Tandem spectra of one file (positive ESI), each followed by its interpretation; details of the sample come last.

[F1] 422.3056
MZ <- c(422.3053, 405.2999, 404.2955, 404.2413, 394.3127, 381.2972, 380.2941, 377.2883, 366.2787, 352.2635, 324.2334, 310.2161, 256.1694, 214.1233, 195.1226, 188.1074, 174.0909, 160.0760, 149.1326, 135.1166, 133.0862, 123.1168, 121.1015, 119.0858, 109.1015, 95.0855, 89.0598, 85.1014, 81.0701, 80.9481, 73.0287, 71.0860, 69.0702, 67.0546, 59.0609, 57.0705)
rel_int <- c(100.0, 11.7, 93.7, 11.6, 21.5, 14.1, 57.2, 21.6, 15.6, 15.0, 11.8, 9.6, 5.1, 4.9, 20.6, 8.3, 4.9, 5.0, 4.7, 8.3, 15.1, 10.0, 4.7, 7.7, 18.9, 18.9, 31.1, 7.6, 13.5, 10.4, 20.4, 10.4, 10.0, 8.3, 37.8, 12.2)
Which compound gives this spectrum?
Losses from the precursor: H2O to 404.2955, C2H2O to 380.2941. Low-mass fragments fit 149.1326 C11H17+, 135.1166 C10H15+, 133.0862 C6H13O3+, 123.1168 C9H15+, 121.1015 C9H13+, 119.0858 C9H11+, 109.1015 C8H13+, 95.0855 C7H11+, 89.0598 C4H9O2+, 85.1014 C6H13+, 81.0701 C6H9+, 73.0287 C3H5O2+, 71.0860 C5H11+, 69.0702 C5H9+, 67.0546 C5H7+, 59.0609 C2H7N2+, 57.0705 C4H9+. Retention time: 336 s.

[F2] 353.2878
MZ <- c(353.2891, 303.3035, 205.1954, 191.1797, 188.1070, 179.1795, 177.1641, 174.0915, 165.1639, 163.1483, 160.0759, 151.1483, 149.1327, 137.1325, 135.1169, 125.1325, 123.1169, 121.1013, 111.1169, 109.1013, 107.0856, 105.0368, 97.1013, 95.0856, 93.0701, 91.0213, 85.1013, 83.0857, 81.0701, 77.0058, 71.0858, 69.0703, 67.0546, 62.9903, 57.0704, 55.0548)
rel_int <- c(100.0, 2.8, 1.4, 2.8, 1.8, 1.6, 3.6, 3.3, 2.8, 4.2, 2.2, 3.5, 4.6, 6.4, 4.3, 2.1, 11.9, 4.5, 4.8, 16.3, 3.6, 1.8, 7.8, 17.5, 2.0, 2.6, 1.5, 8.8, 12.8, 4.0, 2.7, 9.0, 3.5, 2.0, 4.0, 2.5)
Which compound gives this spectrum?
Formula candidates: C22H41OS+, score 0.26. Low-mass fragments fit 165.1639 C12H21+, 163.1483 C12H19+, 151.1483 C11H19+, 149.1327 C11H17+, 137.1325 C10H17+, 135.1169 C10H15+, 125.1325 C9H17+, 123.1169 C9H15+, 121.1013 C9H13+, 111.1169 C8H15+, 109.1013 C8H13+, 107.0856 C8H11+, 97.1013 C7H13+, 95.0856 C7H11+, 93.0701 C7H9+, 85.1013 C6H13+, 83.0857 C6H11+, 81.0701 C6H9+, 71.0858 C5H11+, 69.0703 C5H9+, 67.0546 C5H7+, 57.0704 C4H9+, 55.0548 C4H7+. Retention time: 337 s.

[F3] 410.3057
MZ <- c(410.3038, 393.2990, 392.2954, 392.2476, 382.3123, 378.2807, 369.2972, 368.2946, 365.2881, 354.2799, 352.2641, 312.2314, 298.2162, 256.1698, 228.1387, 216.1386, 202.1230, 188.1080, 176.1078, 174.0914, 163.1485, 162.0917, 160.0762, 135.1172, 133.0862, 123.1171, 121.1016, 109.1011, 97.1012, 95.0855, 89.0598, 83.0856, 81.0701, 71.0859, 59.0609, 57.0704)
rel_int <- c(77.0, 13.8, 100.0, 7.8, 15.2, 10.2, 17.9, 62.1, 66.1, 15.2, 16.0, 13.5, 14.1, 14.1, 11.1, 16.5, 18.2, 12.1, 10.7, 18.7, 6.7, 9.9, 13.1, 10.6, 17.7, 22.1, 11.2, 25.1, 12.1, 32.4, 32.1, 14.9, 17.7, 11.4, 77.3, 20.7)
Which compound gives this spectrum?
Losses from the precursor: H2O to 392.2954, CO to 382.3123, CH4O to 378.2807, C2H2O to 368.2946. Low-mass fragments fit 163.1485 C12H19+, 135.1172 C10H15+, 133.0862 C6H13O3+, 123.1171 C9H15+, 121.1016 C9H13+, 109.1011 C8H13+, 97.1012 C7H13+, 95.0855 C7H11+, 89.0598 C4H9O2+, 83.0856 C6H11+, 81.0701 C6H9+, 71.0859 C5H11+, 59.0609 C2H7N2+, 57.0704 C4H9+. Retention time: 337 s.

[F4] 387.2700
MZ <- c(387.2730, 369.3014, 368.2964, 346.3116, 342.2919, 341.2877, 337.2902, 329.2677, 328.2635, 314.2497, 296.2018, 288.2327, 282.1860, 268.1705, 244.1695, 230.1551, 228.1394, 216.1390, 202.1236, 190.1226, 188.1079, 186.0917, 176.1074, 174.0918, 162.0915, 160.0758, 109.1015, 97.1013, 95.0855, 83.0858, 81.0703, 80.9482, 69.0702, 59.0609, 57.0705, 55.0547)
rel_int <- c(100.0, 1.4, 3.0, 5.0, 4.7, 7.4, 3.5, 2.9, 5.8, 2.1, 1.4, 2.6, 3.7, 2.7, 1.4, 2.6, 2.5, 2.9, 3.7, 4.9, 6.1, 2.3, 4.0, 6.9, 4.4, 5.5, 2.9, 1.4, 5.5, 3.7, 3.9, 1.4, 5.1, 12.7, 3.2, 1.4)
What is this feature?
Low-mass fragments fit 109.1015 C8H13+, 97.1013 C7H13+, 95.0855 C7H11+, 83.0858 C6H11+, 81.0703 C6H9+, 69.0702 C5H9+, 59.0609 C2H7N2+, 57.0705 C4H9+, 55.0547 C4H7+. Retention time: 340 s.

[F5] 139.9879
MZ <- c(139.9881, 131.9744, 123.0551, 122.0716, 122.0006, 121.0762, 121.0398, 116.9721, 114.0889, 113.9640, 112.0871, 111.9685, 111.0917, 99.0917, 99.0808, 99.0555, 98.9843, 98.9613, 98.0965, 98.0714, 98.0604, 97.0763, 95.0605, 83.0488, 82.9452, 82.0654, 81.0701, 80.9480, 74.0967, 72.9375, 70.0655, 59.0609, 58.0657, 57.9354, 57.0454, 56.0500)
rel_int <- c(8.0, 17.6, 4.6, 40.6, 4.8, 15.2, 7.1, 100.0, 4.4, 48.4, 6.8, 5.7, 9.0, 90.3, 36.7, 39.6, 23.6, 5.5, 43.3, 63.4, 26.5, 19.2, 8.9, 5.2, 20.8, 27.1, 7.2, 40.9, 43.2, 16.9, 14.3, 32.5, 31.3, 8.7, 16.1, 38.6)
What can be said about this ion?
Unassigned. Retention time: 342 s.

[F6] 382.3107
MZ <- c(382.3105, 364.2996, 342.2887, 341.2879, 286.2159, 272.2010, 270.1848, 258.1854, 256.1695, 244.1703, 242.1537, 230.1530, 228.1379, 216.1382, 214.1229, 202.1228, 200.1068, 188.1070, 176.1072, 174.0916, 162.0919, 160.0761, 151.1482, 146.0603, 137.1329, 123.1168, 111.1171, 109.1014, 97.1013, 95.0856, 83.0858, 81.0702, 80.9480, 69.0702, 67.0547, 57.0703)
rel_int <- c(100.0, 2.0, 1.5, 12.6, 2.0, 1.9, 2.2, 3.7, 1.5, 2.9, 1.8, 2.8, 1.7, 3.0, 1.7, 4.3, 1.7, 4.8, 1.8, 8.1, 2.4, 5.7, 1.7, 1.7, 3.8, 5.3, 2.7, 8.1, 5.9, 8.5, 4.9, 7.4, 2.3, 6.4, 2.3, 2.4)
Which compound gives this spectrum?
Tentative composition C26H40NO+. Estimated probability 0.56. Retention time: 342 s.
Fragment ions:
- 382.3105 = C26H40NO+ (precursor)
- 364.2996 = C26H38N+ loss of H2O
- 286.2159 = C19H28NO+ loss of C7H12
- 272.2010 = C18H26NO+
- 270.1848 = C18H24NO+
- 258.1854 = C17H24NO+
- 256.1695 = C17H22NO+
- 244.1703 = C16H22NO+
- 242.1537 = C16H20NO+
- 228.1379 = C15H18NO+
- 216.1382 = C14H18NO+
- 214.1229 = C14H16NO+
- 202.1228 = C13H16NO+
- 200.1068 = C13H14NO+
- 188.1070 = C12H14NO+
- 176.1072 = C11H14NO+
- 174.0916 = C11H12NO+
- 162.0919 = C10H12NO+
- 160.0761 = C10H10NO+
- 151.1482 = C11H19+
- 146.0603 = C9H8NO+
- 137.1329 = C10H17+
- 123.1168 = C9H15+
- 111.1171 = C8H15+
- 109.1014 = C8H13+
- 97.1013 = C7H13+
- 95.0856 = C7H11+
- 83.0858 = C6H11+
- 81.0702 = C6H9+
- 69.0702 = C5H9+
- 67.0547 = C5H7+
- 57.0703 = C4H9+

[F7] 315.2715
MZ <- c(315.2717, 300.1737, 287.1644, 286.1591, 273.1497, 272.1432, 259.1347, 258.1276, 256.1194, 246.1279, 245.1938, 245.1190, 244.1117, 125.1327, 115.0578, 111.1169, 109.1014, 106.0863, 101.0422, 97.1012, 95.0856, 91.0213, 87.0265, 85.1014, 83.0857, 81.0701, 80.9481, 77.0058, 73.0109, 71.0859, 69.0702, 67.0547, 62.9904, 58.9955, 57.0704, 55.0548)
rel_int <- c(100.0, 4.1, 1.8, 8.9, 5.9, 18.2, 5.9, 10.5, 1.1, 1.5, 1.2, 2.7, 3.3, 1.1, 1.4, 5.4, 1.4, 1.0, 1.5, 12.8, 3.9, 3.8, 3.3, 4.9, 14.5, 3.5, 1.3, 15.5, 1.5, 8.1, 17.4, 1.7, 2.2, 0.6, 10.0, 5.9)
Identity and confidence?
Low-mass fragments fit 125.1327 C9H17+, 111.1169 C8H15+, 109.1014 C8H13+, 106.0863 C4H12NO2+, 97.1012 C7H13+, 95.0856 C7H11+, 85.1014 C6H13+, 83.0857 C6H11+, 81.0701 C6H9+, 71.0859 C5H11+, 69.0702 C5H9+, 67.0547 C5H7+, 57.0704 C4H9+, 55.0548 C4H7+. Retention time: 343 s.

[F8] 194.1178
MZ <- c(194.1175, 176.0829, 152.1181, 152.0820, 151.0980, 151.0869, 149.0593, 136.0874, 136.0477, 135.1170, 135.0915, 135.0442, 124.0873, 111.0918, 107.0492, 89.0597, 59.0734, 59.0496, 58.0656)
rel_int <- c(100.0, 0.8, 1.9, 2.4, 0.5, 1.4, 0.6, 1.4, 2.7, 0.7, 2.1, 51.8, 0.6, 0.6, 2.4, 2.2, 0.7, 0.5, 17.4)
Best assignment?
Likely formula C11H16NO2 ([M]+, ion C11H16NO2+). Estimated probability 0.86. Retention time: 347 s.
Fragment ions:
- 194.1175 = C11H16NO2+ (precursor)
- 135.0442 = C8H7O2+ loss of C3H9N
- 107.0492 = C7H7O+ loss of C4H9NO
- 58.0656 = C3H8N+
Structure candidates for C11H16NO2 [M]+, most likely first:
- (4-carboxyphenyl)methyl-trimethylazanium, C[N+](C)(C)Cc1ccc(C(=O)O)cc1 (57%)
- (3-carboxyphenyl)methyl-trimethylazanium, C[N+](C)(C)Cc1cccc(C(=O)O)c1 (6%)
- something else (37%)

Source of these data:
Source given for the study: environmental samples
Acquired on: Q Exactive
Study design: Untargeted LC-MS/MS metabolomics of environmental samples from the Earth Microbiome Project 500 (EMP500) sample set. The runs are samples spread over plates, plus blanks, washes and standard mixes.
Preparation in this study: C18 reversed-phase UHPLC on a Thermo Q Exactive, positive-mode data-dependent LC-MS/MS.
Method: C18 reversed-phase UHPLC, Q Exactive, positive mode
Data set: EMP 500 Metabolomics
Tags: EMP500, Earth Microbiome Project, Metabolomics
